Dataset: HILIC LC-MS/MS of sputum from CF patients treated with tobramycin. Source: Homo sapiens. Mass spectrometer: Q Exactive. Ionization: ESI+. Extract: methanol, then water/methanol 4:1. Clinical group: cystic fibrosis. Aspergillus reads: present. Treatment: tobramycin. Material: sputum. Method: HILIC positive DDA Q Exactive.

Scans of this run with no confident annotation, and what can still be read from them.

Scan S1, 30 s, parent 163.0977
- (95.0602, 48) C5H7N2+
- (121.0760, 52) C7H9N2+
- (122.0713, 298) C6H8N3+
- (123.0665, 31) C5H7N4+
- (123.0915, 120) C7H11N2+
- (124.0993, 108)
- (136.0617, 213)
- (136.0862, 139) C7H10N3+
- (137.1073, 45)
- (140.0815, 168)
- (146.0600, 51)
- (146.0709, 39) C8H8N3+
- (147.0912, 123)
- (163.0979, 1000) precursor
Result: The ion is C8H11N4+. A better scan would help confirm this.

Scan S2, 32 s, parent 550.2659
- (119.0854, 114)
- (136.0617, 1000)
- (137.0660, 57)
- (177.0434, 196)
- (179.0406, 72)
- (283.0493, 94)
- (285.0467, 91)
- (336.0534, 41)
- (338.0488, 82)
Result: Low-mass fragments fit 136.0617 C5H6N5+, 119.0854 C9H11+. Possible markers: 136.0617 (protonated adenine). No confident formula. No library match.

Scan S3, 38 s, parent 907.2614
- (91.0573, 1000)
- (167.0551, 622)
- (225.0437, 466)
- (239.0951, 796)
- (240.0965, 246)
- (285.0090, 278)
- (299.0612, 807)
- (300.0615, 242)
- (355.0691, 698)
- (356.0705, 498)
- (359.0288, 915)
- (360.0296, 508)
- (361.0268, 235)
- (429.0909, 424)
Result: Likely siloxane background ion.

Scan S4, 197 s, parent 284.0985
- (112.0504, 221) C4H6N3O+
- (152.0566, 1000) C5H6N5O+
- (153.0612, 71)
Result: C10H14N5O5+; most likely C10H13N5O5 as [M+H]+. No structure assigned.
Possible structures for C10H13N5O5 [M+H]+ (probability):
- Guanosine, Nc1nc2c(ncn2C2OC(CO)C(O)C2O)c(=O)[nH]1, p=0.34
- Crotonoside, Nc1nc(O)nc2c1ncn2C1OC(CO)C(O)C1O, p=0.06
- none of these, p=0.60

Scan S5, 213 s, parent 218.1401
- (150.0774, 1000) C6H8N5+
- (151.0811, 57)
- (153.9365, 88)
- (158.0603, 126)
- (162.0776, 131) C7H8N5+
- (218.1393, 395) precursor
Result: Tentative composition C11H16N5+. The call may need more than this one scan.
Possible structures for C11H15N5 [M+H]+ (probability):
- 9-methyl-N-(3-methylbut-2-enyl)purin-6-amine, CC(C)=CCNc1ncnc2c1ncn2C, p=0.19
- N-methyl-N-(3-methylbut-2-enyl)-7H-purin-6-amine, CC(C)=CCN(C)c1ncnc2nc[nH]c12, p=0.08
- CC(C)=CCNc1ncnc2c1cnn2C, p=0.06
- 7-methyl-N-(3-methylbut-2-enyl)purin-6-amine, CC(C)=CCNc1ncnc2ncn(C)c12, p=0.05
- none of these, p=0.62

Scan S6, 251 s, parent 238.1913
- (82.0652, 542) C5H8N+
- (84.0809, 97) C5H10N+
- (89.0598, 96)
- (108.0805, 28) C7H10N+
- (112.0755, 38) C6H10NO+
- (114.0913, 426) C6H12NO+
- (138.1015, 22)
- (167.1541, 26) C10H19N2+
- (195.1497, 26) C11H19N2O+
- (238.1913, 1000) precursor
Result: Tentative composition C13H24N3O+.
Possible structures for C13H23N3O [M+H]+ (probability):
- CC(=O)NCCCCNCCCn1cccc1 (in silico), p=0.13
- N-cyclohexyl-N'-(2-(4-morpholinyl)ethyl)carbodiimide, C(=NCCN1CCOCC1)=NC1CCCCC1, p=0.07
- none of these, p=0.80

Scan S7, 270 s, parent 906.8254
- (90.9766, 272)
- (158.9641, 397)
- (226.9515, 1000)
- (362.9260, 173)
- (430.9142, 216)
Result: Reads as salt cluster ion (C13H13O26Na14+). A better scan would help confirm this.

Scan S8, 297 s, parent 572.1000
- (81.0336, 147) C5H5O+
- (134.0325, 169) C4H5N3NaO+
- (138.0553, 146) C7H8NO2+
- (152.0568, 1000) C5H6N5O+
- (153.0608, 41)
- (168.0660, 61)
- (204.0861, 78)
- (226.0823, 51)
- (234.9974, 79) C5H9NaO7P+
- (249.0482, 86)
- (347.0309, 51)
- (461.0548, 280)
- (462.0530, 50)
- (572.0986, 59) precursor
Result: [M+Na]+ of C18H24N5O13P; best candidate, uncertain: Nc1ccn(C2OC(CO)C(OP(=O)(O)OCC3OC(n4ccc(=O)[nH]c4=O)C(O)C3O)C2O)c(=O)n1.
Possible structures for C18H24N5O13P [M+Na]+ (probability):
- Nc1ccn(C2OC(CO)C(OP(=O)(O)OCC3OC(n4ccc(=O)[nH]c4=O)C(O)C3O)C2O)c(=O)n1, p=0.52
- Nc1ccn(C2OC(COP(=O)(O)OC3C(CO)OC(n4ccc(=O)[nH]c4=O)C3O)C(O)C2O)c(=O)n1, p=0.04
- none of these, p=0.44

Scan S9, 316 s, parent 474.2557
- (86.0965, 1000) C5H12N+
- (173.0555, 79) C6H9N2O4+
- (189.1234, 73) C8H17N2O3+
- (258.1440, 126) C11H20N3O4+
- (286.1395, 156) C12H20N3O5+
- (371.2314, 59)
Result: Tentative composition C20H36N5O8+. Another ion of the same compound would help confirm this.

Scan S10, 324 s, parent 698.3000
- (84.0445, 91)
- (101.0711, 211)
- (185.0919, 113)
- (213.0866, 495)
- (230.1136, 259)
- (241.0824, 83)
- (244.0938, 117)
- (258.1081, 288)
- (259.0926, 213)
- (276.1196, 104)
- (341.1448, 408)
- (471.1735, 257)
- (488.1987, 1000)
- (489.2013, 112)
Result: Low-mass fragments fit 101.0711 C4H9N2O+, 84.0445 C4H6NO+. No confident formula. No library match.

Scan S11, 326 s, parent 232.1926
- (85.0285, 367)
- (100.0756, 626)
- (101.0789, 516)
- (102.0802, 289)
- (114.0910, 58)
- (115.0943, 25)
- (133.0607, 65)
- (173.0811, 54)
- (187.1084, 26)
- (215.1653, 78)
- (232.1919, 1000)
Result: Mass differences fit NH3 to 215.1653. Low-mass fragments fit 100.0756 C5H10NO+. No confident formula. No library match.

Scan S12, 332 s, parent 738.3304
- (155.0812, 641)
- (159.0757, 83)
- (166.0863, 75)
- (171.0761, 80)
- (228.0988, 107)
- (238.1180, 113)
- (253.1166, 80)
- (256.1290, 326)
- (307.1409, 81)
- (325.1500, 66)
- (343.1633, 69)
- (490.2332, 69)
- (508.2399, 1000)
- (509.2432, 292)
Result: Low-mass fragments fit 171.0761 C7H11N2O3+, 155.0812 C7H11N2O2+. No confident formula. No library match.

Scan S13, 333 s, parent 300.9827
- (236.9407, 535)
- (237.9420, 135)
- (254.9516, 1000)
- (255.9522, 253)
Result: Likely inorganic or metal-containing ion.

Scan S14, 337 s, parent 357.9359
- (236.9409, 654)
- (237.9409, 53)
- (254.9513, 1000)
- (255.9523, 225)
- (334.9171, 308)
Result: Likely inorganic or metal-containing ion.

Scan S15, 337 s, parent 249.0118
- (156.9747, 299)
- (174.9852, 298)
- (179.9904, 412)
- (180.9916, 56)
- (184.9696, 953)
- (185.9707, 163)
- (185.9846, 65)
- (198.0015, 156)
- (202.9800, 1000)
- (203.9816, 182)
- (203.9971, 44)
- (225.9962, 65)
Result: Likely inorganic or metal-containing ion.

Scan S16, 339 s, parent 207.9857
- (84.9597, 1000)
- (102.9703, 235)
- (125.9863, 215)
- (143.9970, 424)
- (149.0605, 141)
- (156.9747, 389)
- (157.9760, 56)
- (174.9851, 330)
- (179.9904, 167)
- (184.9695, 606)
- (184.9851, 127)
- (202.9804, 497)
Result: Likely inorganic or metal-containing ion. A better scan would help confirm this.

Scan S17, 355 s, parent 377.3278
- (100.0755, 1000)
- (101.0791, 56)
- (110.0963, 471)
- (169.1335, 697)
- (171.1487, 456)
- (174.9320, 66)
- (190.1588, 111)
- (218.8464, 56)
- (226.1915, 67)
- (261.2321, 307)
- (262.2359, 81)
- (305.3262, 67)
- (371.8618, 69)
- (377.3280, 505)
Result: Ranked ion formulas (unconfirmed): C22H41N4O+, score 0.75. If right, neutral C22H40N4O, [M+H]+. Under C22H41N4O+: main product ions: 261.2321 C17H29N2+, 226.1915 C12H24N3O+, 190.1588 C13H20N+, 171.1487 C9H19N2O+, 169.1335 C9H17N2O+, 110.0963 C7H12N+, 100.0755 C5H10NO+. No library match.

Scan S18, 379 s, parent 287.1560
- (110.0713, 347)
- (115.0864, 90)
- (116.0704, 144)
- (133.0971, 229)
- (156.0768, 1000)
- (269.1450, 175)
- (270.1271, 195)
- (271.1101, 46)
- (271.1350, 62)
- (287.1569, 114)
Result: Mass differences fit H2O to 269.1450. Low-mass fragments fit 133.0971 C5H13N2O2+, 116.0704 C5H10NO2+, 115.0864 C5H11N2O+. Ranked ion formulas (unconfirmed): C8H23N4O7+, score 0.17. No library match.

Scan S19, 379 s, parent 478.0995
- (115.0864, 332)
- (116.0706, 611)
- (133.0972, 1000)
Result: Low-mass fragments fit 133.0972 C5H13N2O2+, 116.0706 C5H10NO2+, 115.0864 C5H11N2O+. No confident formula. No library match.

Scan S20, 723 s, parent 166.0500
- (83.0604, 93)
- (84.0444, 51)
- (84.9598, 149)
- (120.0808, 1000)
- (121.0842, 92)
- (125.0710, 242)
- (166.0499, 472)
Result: Tentative composition C8H8NO3+. Some main peaks are unassigned, so the spectrum may be mixed.

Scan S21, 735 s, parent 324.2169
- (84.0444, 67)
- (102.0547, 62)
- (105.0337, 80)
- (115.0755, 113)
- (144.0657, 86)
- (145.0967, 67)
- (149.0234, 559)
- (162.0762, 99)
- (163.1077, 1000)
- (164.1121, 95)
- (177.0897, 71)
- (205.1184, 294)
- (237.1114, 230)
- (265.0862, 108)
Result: Low-mass fragments fit 162.0762 C6H12NO4+, 145.0967 C6H13N2O2+, 144.0657 C6H10NO3+, 115.0755 C6H11O2+, 102.0547 C4H8NO2+, 84.0444 C4H6NO+. No confident formula. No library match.
